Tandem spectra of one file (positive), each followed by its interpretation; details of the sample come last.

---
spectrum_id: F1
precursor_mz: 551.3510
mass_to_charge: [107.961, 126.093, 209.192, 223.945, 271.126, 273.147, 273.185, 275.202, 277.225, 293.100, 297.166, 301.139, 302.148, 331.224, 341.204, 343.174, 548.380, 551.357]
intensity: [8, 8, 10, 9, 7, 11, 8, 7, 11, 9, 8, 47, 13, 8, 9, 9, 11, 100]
Fragments with one fitting formula: 126.093 C7H12NO+. It comes off at 7.9 min.

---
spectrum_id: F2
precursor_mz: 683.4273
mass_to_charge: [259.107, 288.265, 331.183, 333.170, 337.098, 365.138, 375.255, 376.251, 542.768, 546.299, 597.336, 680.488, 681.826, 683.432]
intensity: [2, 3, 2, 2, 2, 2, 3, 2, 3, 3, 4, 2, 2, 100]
Ion formula probably C35H64NaO11+. This ion alone may not settle the call. It comes off at 8.0 min.

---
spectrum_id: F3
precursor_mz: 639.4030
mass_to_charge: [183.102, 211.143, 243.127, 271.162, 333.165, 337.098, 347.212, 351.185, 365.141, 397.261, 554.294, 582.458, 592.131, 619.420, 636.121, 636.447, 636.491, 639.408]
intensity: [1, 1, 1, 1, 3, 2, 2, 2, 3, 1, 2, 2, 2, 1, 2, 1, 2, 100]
Ion formula probably C33H60NaO10+. This ion alone may not settle the call. It comes off at 8.1 min.

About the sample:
Organism: Tunicata
Acquired on: Bruker Maxis qTOF
Preparation in this study: Tunicate extracts analysed on a Bruker Maxis qTOF mass spectrometer.
Sample metadata: setting: South Africa marine collection; method: Bruker Maxis qTOF; material: tunicate extract
Study: South African Tunicate Collection
